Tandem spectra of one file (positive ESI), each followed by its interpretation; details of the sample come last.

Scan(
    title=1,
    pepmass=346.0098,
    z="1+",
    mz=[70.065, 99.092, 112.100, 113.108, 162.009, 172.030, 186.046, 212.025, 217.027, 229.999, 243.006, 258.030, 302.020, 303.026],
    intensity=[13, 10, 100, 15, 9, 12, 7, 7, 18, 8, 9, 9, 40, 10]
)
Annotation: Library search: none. No confident formula. Mass differences fit CO2 to 302.020. Small ions: 113.108 C6H13N2+, 99.092 C5H11N2+, 70.065 C4H8N+. Observed at 287 s.

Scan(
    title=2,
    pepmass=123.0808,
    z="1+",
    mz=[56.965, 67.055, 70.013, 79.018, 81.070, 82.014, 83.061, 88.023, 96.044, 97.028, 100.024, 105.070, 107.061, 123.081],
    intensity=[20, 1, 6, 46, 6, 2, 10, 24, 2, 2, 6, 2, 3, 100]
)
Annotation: C8H11O+; most likely C8H10O as [M+H]+. No structure assigned. Observed at 288 s.

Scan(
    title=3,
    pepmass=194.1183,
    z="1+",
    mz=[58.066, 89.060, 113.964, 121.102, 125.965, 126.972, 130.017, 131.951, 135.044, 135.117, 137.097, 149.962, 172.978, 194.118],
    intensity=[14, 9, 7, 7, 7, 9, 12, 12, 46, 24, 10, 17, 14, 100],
    annotation=["C3H8N+", "", "", "C9H13+", "", "", "", "", "C8H7O2+", "C10H15+", "C9H13O+", "", "", "precursor"]
)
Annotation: C11H16NO2+; most likely C11H15NO2 as [M+H]+. No structure assigned. A better scan would help confirm this. Observed at 288 s.

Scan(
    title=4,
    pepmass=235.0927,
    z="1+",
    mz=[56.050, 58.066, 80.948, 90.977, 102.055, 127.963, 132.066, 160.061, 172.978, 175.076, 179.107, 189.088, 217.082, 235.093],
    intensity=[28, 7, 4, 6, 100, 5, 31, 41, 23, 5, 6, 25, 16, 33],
    annotation=["C3H6N+", "C3H8N+", "", "", "C4H8NO2+", "", "C5H10NO3+", "C6H10NO4+", "", "", "", "C7H13N2O4+", "C8H13N2O5+", "precursor"]
)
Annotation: [M+H]+ of C8H14N2O6; best candidate, uncertain: Ethylenediaminetriacetic acid, O=C(O)CNCCN(CC(=O)O)CC(=O)O. Class: Carboxylic acids and derivatives. Observed at 289 s.
Ranked candidates for C8H14N2O6 [M+H]+: Ethylenediaminetriacetic acid, O=C(O)CNCCN(CC(=O)O)CC(=O)O, p=0.69; other, p=0.31

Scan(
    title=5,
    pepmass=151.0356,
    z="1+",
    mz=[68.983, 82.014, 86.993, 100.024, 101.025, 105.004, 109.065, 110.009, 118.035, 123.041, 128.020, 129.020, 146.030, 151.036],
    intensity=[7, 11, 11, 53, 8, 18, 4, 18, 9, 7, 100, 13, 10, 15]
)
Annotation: Probably not a sample metabolite as such: magnesium adduct ion, MgC5H7N2O2+. Observed at 290 s.

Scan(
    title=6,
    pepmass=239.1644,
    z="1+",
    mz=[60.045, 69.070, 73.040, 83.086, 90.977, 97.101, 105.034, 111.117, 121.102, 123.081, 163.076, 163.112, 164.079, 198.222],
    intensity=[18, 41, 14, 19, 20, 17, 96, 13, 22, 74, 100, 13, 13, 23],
    annotation=["", "C5H9+", "", "C6H11+", "", "C7H13+", "C7H5O+", "C8H15+", "C9H13+", "C8H11O+", "", "C11H15O+", "", ""]
)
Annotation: Tentative composition C14H23O3+. Observed at 292 s.
Ranked candidates for C14H22O3 [M+H]+: 3-(5-methyl-2-propan-2-ylcyclohexyl)oxy-3H-furan-2-one, CC1CCC(C(C)C)C(OC2C=COC2=O)C1, p=0.04; C=CC1C2COC(C)(C)OC2CC(=O)C1(C)C, p=0.04; 2-[(3S,4R)-4-methyl-2-oxo-3-(3-oxobutyl)cyclohexyl]propanal, CC(=O)CCC1C(=O)C(C(C)C=O)CCC1C, p=0.03; other, p=0.89

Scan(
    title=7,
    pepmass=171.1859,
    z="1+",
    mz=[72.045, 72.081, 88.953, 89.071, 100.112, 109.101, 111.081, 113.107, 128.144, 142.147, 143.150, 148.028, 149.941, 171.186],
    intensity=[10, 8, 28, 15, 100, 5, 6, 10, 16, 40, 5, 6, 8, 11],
    annotation=["", "C4H10N+", "", "", "C6H14N+", "", "", "C6H13N2+", "C8H18N+", "", "", "", "", "precursor"]
)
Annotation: C10H23N2+; most likely C10H22N2 as [M+H]+. No structure assigned. Observed at 294 s.
Ranked candidates for C10H22N2 [M+H]+: N,N,N',N'-tetraethylethene-1,2-diamine, CCN(C=CN(CC)CC)CC, p=0.15; other, p=0.85

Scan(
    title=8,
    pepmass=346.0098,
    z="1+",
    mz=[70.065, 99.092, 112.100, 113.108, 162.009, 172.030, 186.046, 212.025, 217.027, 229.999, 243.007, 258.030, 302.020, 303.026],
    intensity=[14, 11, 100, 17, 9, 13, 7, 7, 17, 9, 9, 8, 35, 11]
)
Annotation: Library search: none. No confident formula. Mass differences fit CO2 to 302.020. Small ions: 113.108 C6H13N2+, 99.092 C5H11N2+, 70.065 C4H8N+. Observed at 297 s.

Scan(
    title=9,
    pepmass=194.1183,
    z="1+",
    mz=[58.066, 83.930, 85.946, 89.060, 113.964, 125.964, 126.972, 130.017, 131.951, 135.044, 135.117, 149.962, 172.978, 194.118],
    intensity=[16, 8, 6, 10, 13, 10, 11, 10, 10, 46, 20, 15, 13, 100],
    annotation=["C3H8N+", "", "", "", "", "", "", "", "", "C8H7O2+", "C10H15+", "", "", "precursor"]
)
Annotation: C11H16NO2+; most likely C11H15NO2 as [M+H]+. No structure assigned. A better scan would help confirm this. Observed at 299 s.

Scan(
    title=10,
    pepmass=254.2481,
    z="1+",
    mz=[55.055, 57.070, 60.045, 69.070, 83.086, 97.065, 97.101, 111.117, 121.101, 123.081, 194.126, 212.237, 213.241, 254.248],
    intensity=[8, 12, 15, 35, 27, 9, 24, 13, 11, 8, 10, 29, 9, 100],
    annotation=["C4H7+", "C4H9+", "C2H6NO+", "C5H9+", "C6H11+", "C6H9O+", "C7H13+", "C8H15+", "C9H13+", "C8H11O+", "", "C14H30N+", "", "precursor"]
)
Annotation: C16H32NO+; most likely C16H31NO as [M+H]+. No structure assigned. Observed at 302 s.
Ranked candidates for C16H31NO [M+H]+: N-[(E)-tetradec-2-enyl]acetamide, CCCCCCCCCCCC=CCNC(C)=O, p=0.22; other, p=0.78

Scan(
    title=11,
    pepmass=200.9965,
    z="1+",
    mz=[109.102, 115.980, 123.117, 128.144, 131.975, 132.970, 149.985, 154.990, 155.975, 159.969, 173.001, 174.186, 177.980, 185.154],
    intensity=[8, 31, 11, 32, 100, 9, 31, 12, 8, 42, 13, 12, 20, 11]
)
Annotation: Reads as inorganic or metal-containing ion. Observed at 303 s.

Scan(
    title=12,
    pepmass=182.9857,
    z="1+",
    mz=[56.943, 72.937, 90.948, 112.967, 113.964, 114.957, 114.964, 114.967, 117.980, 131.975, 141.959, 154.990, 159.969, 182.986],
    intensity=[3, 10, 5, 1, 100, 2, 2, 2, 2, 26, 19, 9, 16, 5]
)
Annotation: Reads as inorganic or metal-containing ion. Observed at 305 s.

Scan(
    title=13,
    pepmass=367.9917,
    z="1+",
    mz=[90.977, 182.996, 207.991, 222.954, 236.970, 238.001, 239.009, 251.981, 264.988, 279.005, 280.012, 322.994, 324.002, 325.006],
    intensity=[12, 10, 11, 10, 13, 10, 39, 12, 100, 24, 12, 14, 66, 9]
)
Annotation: Reads as metal adduct ion. Observed at 309 s.

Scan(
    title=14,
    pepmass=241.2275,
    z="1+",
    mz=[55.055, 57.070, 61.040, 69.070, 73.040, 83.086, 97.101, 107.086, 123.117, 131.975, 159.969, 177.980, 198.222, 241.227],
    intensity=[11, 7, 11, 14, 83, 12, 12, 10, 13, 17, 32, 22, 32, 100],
    annotation=["C4H7+", "C4H9+", "", "C5H9+", "C2H5N2O+", "C6H11+", "C7H13+", "C8H11+", "C9H15+", "", "", "", "C13H28N+", "precursor"]
)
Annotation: C14H29N2O+; most likely C14H28N2O as [M+H]+. No structure assigned. Observed at 309 s.
Ranked candidates for C14H28N2O [M+H]+: 5,5-dipentyl-1,3-diazinan-2-one, CCCCCC1(CCCCC)CNC(=O)NC1, p=0.08; 4-undecylimidazolidin-2-one, CCCCCCCCCCCC1CNC(=O)N1, p=0.08; other, p=0.84

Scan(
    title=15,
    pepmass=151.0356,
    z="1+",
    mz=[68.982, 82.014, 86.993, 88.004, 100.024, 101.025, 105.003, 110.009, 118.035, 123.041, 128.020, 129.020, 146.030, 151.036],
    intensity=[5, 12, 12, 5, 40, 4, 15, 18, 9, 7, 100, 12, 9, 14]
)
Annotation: Probably not a sample metabolite as such: magnesium adduct ion, MgC5H7N2O2+. Observed at 311 s.

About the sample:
Sample origin: Rattus norvegicus
MS platform: Q Exactive
Sample metadata: sex: female
Data set: Nicotine Feeding Response Metabolomics
MassIVE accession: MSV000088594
